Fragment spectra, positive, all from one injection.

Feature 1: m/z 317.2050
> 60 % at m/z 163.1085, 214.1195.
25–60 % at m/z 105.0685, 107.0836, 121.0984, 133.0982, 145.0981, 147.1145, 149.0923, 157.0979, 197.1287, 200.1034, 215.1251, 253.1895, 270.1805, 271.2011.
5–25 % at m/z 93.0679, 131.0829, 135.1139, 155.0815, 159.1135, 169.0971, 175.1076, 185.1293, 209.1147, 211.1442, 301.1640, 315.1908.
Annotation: Tentative composition C15H29N2O5+. This spectrum alone may not be enough to confirm it. Estimated probability 0.64. RT 278 s.

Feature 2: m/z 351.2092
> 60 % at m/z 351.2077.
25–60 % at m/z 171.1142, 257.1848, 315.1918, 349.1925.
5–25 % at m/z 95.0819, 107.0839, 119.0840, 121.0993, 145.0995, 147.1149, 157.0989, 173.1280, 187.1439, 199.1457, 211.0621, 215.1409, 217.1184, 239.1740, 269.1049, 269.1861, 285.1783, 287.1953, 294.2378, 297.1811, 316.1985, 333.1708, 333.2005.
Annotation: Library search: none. No formula scored well. Losses from the precursor: H2O to 333.2005, CH2O2 + H2O to 287.1953. RT 287 s.

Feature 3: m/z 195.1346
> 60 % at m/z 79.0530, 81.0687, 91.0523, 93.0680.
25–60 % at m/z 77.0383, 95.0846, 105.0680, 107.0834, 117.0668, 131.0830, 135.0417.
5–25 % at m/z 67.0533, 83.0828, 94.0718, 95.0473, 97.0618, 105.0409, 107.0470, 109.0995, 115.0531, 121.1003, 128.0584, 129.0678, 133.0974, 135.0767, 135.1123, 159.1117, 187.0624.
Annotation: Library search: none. No formula scored well. Losses from the precursor: C2H4O2 to 135.1123. RT 288 s.

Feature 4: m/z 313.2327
> 60 % at m/z 107.0832, 109.0989, 119.0833, 133.0987, 155.1037.
25–60 % at m/z 81.0684, 91.0529, 93.0687, 95.0839, 105.0678, 121.0986, 123.0774, 131.0819, 135.1148, 137.0937, 145.0978, 147.1135, 149.1303, 151.1087, 159.1151, 165.1242, 195.1350, 197.1282, 277.2108, 295.1263.
5–25 % at m/z 79.0534, 157.0982, 173.1153.
Annotation: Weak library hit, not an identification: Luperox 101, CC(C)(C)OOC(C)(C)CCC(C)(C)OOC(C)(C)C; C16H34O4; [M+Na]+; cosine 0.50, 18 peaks. No formula scored well. Losses from the precursor: 2 H2O to 277.2108. RT 289 s.

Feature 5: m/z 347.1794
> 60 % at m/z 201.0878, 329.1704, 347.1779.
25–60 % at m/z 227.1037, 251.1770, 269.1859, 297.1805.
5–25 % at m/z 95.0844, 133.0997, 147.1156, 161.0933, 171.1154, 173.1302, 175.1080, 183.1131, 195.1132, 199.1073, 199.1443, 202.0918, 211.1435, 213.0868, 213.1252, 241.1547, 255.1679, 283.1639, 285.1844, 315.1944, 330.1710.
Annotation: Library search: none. Formula candidates: C15H27N2O7+ 0.33. Losses from the precursor: H2O to 329.1704, CH2O2 + H2O to 283.1639. RT 295 s.

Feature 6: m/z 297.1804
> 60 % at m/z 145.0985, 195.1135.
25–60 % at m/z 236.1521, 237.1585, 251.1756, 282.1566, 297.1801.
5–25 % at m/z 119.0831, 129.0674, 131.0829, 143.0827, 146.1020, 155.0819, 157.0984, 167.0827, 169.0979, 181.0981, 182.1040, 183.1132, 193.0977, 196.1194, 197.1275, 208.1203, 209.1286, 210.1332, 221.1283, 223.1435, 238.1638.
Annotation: Tentative composition C15H25N2O4+. This spectrum alone may not be enough to confirm it. Estimated probability 0.56. RT 296 s.

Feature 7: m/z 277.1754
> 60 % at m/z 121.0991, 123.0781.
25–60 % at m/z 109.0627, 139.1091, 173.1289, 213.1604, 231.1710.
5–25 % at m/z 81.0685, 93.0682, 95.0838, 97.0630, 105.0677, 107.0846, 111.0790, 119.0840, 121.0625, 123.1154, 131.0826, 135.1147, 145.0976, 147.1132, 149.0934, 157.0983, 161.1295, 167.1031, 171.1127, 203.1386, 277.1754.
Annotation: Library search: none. No formula scored well. Losses from the precursor: CH2O2 to 231.1710, CH2O2 + H2O to 213.1604. RT 296 s.

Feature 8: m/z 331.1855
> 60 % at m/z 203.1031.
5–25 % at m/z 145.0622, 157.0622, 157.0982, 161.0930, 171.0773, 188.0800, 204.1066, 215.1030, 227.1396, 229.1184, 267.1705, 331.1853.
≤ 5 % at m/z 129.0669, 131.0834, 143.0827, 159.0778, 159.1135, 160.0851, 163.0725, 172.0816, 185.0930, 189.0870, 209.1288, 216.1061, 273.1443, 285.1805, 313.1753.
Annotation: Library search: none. Formula candidates: C15H27N2O6+ 0.81. The first would be C15H26N2O6 as [M+H]+. Under C15H27N2O6+: main product ions: 229.1184 C10H17N2O4+, 227.1396 C11H19N2O3+, 215.1030 C9H15N2O4+, 203.1031 C8H15N2O4+, 171.0773 C7H11N2O3+, 145.0622 C5H9N2O3+. RT 297 s.

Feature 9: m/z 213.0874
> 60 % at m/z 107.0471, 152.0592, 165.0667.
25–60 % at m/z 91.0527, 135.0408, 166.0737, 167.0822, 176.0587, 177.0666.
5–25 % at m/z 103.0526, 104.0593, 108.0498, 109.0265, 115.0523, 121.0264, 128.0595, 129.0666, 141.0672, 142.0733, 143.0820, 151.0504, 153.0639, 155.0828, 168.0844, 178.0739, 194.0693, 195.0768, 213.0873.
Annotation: Possibly a dimer of the ion at 107.0471. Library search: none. No formula scored well. Losses from the precursor: H2O to 195.0768, 2 H2O to 177.0666, CH2O2 to 167.0822, C6H6 to 135.0408. RT 298 s.

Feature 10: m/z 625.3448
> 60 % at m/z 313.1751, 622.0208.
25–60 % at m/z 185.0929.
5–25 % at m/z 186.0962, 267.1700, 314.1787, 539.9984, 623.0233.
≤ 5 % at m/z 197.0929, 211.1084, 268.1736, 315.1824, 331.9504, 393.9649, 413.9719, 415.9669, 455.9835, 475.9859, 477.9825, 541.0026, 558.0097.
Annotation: Tentative composition C40H49O6+. A better scan would help confirm this. Some main peaks are unassigned, so the spectrum may be mixed. RT 298 s.

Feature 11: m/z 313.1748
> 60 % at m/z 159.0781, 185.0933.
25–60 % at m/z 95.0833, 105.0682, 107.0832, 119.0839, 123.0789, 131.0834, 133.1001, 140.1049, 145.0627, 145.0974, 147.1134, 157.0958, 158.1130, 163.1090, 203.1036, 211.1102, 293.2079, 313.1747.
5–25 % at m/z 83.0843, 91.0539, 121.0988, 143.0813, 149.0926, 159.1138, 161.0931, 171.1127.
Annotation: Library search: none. No formula scored well. Small ions: 83.0843 C6H11+. RT 301 s.

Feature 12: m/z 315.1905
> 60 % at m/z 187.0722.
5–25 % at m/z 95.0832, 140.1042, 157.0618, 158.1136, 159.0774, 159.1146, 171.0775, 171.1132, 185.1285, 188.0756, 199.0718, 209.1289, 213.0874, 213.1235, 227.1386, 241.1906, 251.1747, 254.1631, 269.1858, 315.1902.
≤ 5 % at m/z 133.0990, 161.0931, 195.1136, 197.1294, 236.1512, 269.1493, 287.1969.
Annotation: Tentative composition C18H28NaO3+. Another ion of the same compound would help confirm this. Estimated probability 0.77. RT 304 s.

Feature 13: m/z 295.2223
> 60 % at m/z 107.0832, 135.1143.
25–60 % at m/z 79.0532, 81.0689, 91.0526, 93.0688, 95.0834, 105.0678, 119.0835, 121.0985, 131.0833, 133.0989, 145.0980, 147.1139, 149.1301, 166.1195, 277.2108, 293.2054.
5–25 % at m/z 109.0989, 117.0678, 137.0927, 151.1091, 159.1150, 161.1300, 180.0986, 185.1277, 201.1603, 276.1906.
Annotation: Tentative composition C16H32NaO3+. Another ion of the same compound would help confirm this. Estimated probability 0.59. RT 304 s.

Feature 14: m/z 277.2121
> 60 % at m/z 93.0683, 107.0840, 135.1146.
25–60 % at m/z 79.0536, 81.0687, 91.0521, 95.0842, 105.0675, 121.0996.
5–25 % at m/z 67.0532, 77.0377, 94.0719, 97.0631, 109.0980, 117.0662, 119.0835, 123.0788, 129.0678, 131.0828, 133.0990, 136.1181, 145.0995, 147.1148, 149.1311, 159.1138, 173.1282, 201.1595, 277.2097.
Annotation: Tentative composition C16H30NaO2+. Estimated probability 0.72. RT 305 s.

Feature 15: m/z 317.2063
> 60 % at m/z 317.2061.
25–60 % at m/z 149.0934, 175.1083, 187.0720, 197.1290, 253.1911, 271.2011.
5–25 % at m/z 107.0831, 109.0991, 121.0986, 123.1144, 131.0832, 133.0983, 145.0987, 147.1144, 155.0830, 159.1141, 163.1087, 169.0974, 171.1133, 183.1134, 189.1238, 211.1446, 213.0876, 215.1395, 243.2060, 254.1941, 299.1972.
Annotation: Tentative composition C15H29N2O5+. This spectrum alone may not be enough to confirm it. Estimated probability 0.62. RT 306 s.

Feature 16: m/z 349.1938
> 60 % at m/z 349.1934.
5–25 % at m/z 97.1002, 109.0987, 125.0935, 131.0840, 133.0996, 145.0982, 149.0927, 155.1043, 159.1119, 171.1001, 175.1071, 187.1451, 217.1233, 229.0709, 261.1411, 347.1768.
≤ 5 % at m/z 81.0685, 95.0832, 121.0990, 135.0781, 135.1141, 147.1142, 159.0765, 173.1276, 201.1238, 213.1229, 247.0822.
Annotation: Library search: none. No formula scored well. Small ions: 97.1002 C7H13+. RT 308 s.

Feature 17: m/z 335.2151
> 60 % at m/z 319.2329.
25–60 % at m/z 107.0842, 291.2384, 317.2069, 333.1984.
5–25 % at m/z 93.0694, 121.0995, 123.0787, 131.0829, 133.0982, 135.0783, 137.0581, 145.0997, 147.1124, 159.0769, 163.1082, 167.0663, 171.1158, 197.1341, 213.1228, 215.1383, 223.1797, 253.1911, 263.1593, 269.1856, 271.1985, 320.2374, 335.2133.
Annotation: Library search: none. No formula scored well. Losses from the precursor: H2O to 317.2069, CH2O2 + H2O to 271.1985. RT 308 s.

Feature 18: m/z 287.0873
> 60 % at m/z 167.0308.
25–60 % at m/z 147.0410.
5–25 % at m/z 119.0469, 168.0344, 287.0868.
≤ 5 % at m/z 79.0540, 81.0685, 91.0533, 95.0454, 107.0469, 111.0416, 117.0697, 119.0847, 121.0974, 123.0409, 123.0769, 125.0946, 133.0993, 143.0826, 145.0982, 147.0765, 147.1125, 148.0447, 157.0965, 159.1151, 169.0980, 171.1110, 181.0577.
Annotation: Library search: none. Formula candidates: C11H15N2O7+ 0.45. RT 317 s.

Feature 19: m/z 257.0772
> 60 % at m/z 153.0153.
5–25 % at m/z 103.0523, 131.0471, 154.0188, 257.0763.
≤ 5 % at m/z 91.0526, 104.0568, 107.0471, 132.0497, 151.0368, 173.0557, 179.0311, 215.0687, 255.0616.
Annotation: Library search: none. Formula candidates: C13H14NaO4+ 0.10. RT 317 s.

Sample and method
Sample origin: Mus musculus
Acquired on: maXis
Preparation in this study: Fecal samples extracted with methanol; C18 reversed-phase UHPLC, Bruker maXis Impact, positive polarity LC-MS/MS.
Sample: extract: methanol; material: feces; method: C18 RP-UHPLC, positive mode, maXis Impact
Title: SEED Mouse Fecal
